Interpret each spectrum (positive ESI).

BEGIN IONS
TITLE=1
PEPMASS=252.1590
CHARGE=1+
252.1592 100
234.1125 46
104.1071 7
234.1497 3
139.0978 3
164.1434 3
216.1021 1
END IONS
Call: Fragments with one fitting formula: 164.1434 C11H18N+, 104.1071 C5H14NO+. Formula: undetermined. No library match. It comes off at 1.9 min.

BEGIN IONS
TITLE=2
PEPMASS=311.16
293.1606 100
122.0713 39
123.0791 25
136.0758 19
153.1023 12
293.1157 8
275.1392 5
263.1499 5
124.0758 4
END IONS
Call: Reads as metal adduct ion. Estimated probability 0.55. It comes off at 1.9 min.

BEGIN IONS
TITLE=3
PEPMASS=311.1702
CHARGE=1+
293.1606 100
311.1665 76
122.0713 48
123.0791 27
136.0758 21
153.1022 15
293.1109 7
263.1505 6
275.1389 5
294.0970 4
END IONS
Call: Fragments with one fitting formula: 153.1022 C8H13N2O+, 136.0758 C8H10NO+, 122.0713 C6H8N3+. Formula: undetermined. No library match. It comes off at 1.9 min.

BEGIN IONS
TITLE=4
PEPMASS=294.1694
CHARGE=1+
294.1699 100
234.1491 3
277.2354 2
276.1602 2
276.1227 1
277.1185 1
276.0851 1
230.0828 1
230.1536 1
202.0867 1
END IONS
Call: Formula: undetermined. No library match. It comes off at 1.9 min.

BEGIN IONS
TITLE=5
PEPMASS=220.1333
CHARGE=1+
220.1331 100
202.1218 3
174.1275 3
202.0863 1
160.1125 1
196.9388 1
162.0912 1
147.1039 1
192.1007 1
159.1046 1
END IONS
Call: Fragments with one fitting formula: 174.1275 C12H16N+, 160.1125 C11H14N+. Formula: undetermined. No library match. It comes off at 2.0 min.

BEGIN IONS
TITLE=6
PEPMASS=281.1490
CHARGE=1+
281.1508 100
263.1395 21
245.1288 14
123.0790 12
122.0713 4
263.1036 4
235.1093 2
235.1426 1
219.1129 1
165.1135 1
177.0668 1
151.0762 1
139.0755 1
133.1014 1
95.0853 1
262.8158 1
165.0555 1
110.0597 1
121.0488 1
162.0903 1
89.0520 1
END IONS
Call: Fragments with one fitting formula: 165.1135 C8H13N4+, 122.0713 C6H8N3+. Formula: undetermined. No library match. It comes off at 2.0 min.

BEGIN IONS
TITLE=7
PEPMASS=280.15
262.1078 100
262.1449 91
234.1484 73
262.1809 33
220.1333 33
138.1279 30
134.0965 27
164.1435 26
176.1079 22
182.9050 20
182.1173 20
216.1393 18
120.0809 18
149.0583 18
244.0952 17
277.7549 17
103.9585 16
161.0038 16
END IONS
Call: Fragments with one fitting formula: 138.1279 C9H16N+. Formula: undetermined. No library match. It comes off at 2.0 min.

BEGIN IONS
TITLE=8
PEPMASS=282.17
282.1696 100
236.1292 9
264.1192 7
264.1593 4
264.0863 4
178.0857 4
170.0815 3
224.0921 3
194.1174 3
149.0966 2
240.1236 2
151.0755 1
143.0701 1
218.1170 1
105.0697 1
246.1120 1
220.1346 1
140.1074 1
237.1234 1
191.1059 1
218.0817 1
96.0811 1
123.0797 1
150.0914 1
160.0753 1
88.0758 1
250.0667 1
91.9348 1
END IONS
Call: Fragments with one fitting formula: 170.0815 C8H12NO3+, 150.0914 C9H12NO+, 149.0966 C10H13O+, 143.0701 C7H11O3+, 140.1074 C8H14NO+, 105.0697 C8H9+, 96.0811 C6H10N+, 88.0758 C4H10NO+. Formula: undetermined. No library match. It comes off at 2.0 min.

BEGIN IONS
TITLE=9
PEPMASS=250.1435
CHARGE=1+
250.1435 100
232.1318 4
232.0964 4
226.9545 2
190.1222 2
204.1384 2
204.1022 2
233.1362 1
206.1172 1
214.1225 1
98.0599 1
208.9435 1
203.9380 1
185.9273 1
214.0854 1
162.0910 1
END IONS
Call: Fragments with one fitting formula: 98.0599 C5H8NO+. Formula: undetermined. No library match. It comes off at 2.0 min.

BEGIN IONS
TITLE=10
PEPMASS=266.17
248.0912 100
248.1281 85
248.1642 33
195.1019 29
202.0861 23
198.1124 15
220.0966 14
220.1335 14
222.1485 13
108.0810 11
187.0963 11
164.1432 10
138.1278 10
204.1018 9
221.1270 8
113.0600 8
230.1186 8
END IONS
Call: Fragments with one fitting formula: 164.1432 C11H18N+, 138.1278 C9H16N+, 108.0810 C7H10N+. Formula: undetermined. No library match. It comes off at 2.0 min.

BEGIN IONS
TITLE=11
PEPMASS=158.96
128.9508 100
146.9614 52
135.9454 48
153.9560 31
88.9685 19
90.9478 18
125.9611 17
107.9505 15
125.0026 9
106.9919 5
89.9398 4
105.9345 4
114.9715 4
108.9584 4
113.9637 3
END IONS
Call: Reads as inorganic or metal-containing ion. Estimated probability 0.80. It comes off at 2.0 min.

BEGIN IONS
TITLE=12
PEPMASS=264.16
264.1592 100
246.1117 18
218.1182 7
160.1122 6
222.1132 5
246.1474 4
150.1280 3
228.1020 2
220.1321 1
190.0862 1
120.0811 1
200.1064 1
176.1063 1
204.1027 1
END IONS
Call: Fragments with one fitting formula: 160.1122 C11H14N+, 150.1280 C10H16N+, 120.0811 C8H10N+. Formula: undetermined. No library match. It comes off at 2.1 min.

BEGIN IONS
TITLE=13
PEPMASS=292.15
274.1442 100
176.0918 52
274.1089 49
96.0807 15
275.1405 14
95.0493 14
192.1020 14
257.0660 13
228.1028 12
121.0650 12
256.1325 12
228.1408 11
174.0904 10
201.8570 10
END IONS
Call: Fragments with one fitting formula: 121.0650 C8H9O+, 96.0807 C6H10N+, 95.0493 C6H7O+. Formula: undetermined. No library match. It comes off at 2.1 min.

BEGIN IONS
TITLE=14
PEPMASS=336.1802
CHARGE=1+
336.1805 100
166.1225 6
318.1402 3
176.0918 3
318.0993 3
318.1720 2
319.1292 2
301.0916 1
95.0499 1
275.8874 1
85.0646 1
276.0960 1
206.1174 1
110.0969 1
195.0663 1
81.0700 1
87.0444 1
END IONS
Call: Fragments with one fitting formula: 166.1225 C10H16NO+, 110.0969 C7H12N+, 87.0444 C4H7O2+, 85.0646 C5H9O+, 81.0700 C6H9+. Formula: undetermined. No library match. It comes off at 2.1 min.

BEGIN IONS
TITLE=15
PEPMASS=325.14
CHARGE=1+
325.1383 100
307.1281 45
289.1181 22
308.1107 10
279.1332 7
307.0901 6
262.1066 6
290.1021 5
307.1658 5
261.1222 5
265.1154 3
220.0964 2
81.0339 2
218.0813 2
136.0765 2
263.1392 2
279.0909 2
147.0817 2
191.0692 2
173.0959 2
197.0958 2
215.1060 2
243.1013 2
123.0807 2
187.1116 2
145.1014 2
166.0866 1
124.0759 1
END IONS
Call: Formula: undetermined. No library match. It comes off at 2.1 min.

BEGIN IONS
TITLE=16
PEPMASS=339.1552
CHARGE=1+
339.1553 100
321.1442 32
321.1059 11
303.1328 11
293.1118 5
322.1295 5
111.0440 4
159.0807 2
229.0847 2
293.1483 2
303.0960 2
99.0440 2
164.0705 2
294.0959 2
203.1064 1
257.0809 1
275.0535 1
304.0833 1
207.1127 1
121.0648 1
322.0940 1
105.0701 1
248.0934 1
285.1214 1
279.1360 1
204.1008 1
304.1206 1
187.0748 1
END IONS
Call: Fragments with one fitting formula: 111.0440 C6H7O2+, 99.0440 C5H7O2+. Formula: undetermined. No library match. It comes off at 2.1 min.

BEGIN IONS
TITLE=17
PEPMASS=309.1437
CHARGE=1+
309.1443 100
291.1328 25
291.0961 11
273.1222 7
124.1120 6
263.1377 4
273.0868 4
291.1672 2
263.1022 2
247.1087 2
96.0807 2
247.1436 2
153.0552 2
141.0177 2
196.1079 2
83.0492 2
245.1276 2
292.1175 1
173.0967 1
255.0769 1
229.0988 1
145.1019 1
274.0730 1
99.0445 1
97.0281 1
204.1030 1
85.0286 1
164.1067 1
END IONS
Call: Fragments with one fitting formula: 153.0552 C8H9O3+, 145.1019 C11H13+, 124.1120 C8H14N+, 99.0445 C5H7O2+, 96.0807 C6H10N+, 83.0492 C5H7O+. Formula: undetermined. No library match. It comes off at 2.1 min.

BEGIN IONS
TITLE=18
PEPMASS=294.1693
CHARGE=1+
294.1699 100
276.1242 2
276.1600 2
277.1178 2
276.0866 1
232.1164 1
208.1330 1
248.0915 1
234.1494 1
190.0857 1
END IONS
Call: Formula: undetermined. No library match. It comes off at 2.2 min.

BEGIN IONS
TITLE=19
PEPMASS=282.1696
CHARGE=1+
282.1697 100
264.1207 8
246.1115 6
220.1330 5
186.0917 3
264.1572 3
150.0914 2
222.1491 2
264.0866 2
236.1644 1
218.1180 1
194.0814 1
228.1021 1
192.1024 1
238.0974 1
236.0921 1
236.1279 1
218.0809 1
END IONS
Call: Fragments with one fitting formula: 150.0914 C9H12NO+. Formula: undetermined. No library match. It comes off at 2.2 min.

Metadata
Source given for the study: environmental samples
MS platform: Q Exactive
Setting: coral reef
Extract: PPL solid phase extraction
Material: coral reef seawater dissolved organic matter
Data set: Coral Reef DOM - HRAMP
Keywords: Coral reef, DOM, Dissolved Organic Matter, Environmental Metabolomics
